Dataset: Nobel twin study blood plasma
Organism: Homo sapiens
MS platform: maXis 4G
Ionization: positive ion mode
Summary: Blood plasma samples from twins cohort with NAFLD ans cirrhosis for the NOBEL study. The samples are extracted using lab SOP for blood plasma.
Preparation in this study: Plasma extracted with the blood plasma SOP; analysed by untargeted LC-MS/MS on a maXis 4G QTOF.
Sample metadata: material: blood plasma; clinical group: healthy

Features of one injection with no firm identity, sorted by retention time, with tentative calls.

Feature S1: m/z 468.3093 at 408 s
85.0277 : 2; 125.0000 : 5 <C2H6O4P+>; 184.0739 : 100 <C5H15NO4P+>; 185.0776 : 10; 222.8660 : 2; 222.8955 : 2; 285.2393 : 2; 297.9870 : 2; 375.1933 : 2; 446.8782 : 2; 450.2995 : 7 <C22H45NO6P+ (loss of H2O)>; 468.3095 : 32 <C22H47NO7P+ (precursor)>
ID: Tentative composition C22H47NO7P+. A better scan would help confirm this.

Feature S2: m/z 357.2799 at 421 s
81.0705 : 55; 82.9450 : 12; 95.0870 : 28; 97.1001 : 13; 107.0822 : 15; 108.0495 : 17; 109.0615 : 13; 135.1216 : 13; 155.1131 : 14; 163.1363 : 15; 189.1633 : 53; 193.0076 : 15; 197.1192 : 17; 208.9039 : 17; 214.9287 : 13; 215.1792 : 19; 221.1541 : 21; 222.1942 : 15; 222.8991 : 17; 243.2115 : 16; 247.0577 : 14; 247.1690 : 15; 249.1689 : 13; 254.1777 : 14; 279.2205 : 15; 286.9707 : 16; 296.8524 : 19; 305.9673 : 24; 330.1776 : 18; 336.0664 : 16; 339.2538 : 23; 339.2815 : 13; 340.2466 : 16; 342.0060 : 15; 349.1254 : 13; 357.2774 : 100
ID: Tentative composition C24H37O2+. Much of the strong signal is not assigned to this ion.

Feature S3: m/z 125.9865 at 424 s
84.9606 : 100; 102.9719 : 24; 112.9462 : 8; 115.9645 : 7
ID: Probably not a sample metabolite as such: calcium adduct ion, CaC3H4NO2+.

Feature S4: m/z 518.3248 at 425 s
80.9469 : 3; 81.0689 : 3; 104.1081 : 33; 105.1108 : 4; 106.1150 : 3; 123.0405 : 2; 124.9965 : 6; 137.0653 : 2; 146.9791 : 2; 175.1113 : 2; 184.0734 : 69 <C5H15NO4P+>; 185.0785 : 4; 190.9481 : 2; 214.9590 : 2; 272.8773 : 2; 289.1606 : 2; 293.7934 : 2; 324.9276 : 2; 332.9424 : 2; 372.9042 : 3; 399.1900 : 2; 402.7925 : 3; 406.7935 : 2; 418.7969 : 2; 430.8535 : 3; 451.2455 : 3; 465.8969 : 2; 468.5519 : 2; 500.3164 : 9 <C26H47NO6P+ (loss of H2O)>; 501.3198 : 2; 507.5002 : 3; 507.5654 : 3; 510.0023 : 2; 513.4883 : 2; 515.3163 : 2; 518.3272 : 100 <C26H49NO7P+ (precursor)>
ID: Tentatively the lipid LPC 18:3 (C26H48NO7P, [M+H]+).

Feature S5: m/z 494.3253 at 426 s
80.9462 : 9; 95.0128 : 6 <C5H3O2+>; 118.0863 : 7 <C5H12NO2+>; 133.9259 : 7; 143.0099 : 7 <C2H8O5P+>; 147.1204 : 7; 148.8871 : 8; 175.0257 : 6; 179.1787 : 7 <C13H23+>; 184.0728 : 100 <C5H15NO4P+>; 186.0684 : 8; 198.9696 : 8; 238.8546 : 7; 242.9624 : 9; 248.9493 : 9; 253.9502 : 8; 259.9904 : 6; 273.0389 : 6; 274.8427 : 6; 274.8868 : 11; 284.8871 : 6; 288.9084 : 7; 290.9431 : 6; 328.8894 : 7; 360.8946 : 6; 396.3745 : 13; 399.2194 : 8; 414.2250 : 7; 426.8293 : 8; 427.1160 : 6; 435.0938 : 9; 437.8566 : 7; 448.3916 : 6; 452.1466 : 7; 455.7807 : 8; 494.3271 : 43 <C24H49NO7P+ (precursor)>
ID: Tentatively the lipid LPC 16:1 (C24H48NO7P, [M+H]+).

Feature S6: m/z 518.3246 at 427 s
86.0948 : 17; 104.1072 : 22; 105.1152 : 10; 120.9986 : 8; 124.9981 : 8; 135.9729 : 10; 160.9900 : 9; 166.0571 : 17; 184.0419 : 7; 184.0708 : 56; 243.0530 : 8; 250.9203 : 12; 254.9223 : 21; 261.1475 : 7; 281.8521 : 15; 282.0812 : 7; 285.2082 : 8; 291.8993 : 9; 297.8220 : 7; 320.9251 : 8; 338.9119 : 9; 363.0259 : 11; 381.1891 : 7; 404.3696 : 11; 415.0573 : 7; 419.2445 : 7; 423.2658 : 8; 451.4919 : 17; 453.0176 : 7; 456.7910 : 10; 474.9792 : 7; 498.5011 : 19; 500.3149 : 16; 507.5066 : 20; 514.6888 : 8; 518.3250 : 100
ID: Tentative composition C26H49NO7P+.

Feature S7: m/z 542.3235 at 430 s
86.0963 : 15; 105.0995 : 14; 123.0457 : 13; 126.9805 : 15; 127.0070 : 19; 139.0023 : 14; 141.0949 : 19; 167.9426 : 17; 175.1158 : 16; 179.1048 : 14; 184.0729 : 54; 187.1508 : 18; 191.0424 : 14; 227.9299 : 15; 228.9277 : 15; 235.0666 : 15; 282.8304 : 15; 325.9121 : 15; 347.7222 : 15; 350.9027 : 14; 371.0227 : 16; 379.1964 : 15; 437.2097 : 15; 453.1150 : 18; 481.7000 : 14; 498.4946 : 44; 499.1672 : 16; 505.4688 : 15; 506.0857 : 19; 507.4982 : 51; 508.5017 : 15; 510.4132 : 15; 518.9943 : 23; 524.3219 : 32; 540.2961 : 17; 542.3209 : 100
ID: Tentatively the lipid LPC 20:5 (C28H48NO7P, [M+H]+). Much of the strong signal is not assigned to this ion.

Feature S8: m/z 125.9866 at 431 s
84.9599 : 100 <CH3Cl2+ (loss of C2H3N)>; 93.9601 : 12; 102.9713 : 24; 107.9174 : 9; 116.9714 : 22
ID: Tentative composition C3H6Cl2N+. A better scan would help confirm this.

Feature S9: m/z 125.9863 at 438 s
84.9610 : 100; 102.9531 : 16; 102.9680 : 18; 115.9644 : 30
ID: Probably not a sample metabolite as such: calcium adduct ion, CaC3H4NO2+.

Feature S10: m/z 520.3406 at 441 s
86.0955 : 2; 124.9992 : 5 <C2H6O4P+>; 184.0736 : 100 <C5H15NO4P+>; 185.0772 : 7; 520.3405 : 37
ID: Ion C26H51NO7P+, likely [M+H]+ of C26H50NO7P; structure open. Class: Glycerophospholipids.

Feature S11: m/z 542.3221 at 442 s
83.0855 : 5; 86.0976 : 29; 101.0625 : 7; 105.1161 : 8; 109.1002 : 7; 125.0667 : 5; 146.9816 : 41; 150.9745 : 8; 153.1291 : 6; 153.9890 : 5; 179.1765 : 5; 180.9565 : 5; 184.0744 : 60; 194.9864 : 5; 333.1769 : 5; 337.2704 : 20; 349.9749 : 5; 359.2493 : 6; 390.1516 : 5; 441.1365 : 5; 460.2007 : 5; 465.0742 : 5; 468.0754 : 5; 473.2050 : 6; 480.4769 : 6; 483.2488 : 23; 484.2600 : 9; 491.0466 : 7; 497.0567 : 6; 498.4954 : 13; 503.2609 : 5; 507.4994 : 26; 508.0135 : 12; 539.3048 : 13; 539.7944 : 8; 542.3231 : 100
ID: Tentative composition C26H50NNaO7P+.

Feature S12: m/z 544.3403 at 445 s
124.9993 : 6 <C2H6O4P+>; 184.0408 : 2; 184.0734 : 100 <C5H15NO4P+>; 185.0777 : 6; 507.5020 : 2; 544.3391 : 38 <C28H51NO7P+ (precursor)>
ID: Tentatively the lipid LPC 20:4 (C28H50NO7P, [M+H]+).

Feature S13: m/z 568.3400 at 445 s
86.0936 : 3; 118.9909 : 3; 125.0003 : 6; 136.9209 : 3; 137.0543 : 3; 137.0852 : 3; 139.8889 : 2; 146.9819 : 6 <C2H5NaO4P+>; 147.1222 : 3; 154.0277 : 3; 175.9852 : 3; 184.0730 : 100; 185.0766 : 6; 215.8623 : 2; 230.8098 : 2; 238.9644 : 2; 342.0734 : 2; 347.1395 : 3; 362.8583 : 2; 392.2224 : 2; 394.4712 : 3; 436.9337 : 2; 441.1025 : 2; 471.1507 : 3; 482.4307 : 3; 507.2412 : 8; 527.8325 : 2; 528.9688 : 2; 533.1747 : 3; 535.0024 : 3; 537.0137 : 2; 540.0162 : 2; 543.1868 : 2; 550.3286 : 3; 566.3278 : 17; 568.3433 : 23 <C28H52NNaO7P+ (precursor)>
ID: Tentative composition C28H52NNaO7P+. Class: Glycerophospholipids. A better scan would help confirm this.

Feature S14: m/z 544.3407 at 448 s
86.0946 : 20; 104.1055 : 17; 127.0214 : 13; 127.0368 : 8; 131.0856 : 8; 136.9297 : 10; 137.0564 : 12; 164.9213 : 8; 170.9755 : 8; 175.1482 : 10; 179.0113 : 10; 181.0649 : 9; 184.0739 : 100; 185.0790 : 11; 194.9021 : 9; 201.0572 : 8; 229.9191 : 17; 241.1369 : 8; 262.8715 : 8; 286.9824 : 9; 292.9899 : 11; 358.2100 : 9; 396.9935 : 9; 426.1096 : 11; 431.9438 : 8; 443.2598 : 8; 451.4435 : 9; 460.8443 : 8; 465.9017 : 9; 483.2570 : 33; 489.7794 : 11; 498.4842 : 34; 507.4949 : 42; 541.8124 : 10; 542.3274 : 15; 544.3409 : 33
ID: Tentatively the lipid LPC 20:4 (C28H50NO7P, [M+H]+). Much of the strong signal is not assigned to this ion.

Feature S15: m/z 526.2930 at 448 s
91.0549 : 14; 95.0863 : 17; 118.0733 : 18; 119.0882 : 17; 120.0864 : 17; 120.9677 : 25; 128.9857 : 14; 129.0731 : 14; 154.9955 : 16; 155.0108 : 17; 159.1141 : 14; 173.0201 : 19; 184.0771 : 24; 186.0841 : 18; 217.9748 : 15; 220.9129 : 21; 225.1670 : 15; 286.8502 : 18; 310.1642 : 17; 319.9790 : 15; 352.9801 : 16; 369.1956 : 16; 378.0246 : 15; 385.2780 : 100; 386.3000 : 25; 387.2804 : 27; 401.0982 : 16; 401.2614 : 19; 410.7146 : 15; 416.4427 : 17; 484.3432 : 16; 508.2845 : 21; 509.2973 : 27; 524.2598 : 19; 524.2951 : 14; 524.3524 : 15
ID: Tentative composition C27H45NO7P+. Much of the strong signal is not assigned to this ion.

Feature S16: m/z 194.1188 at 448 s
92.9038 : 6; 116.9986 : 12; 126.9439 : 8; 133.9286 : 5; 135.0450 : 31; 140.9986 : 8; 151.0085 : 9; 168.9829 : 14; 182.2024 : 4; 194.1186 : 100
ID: Tentative composition C11H16NO2+. A better scan would help confirm this.
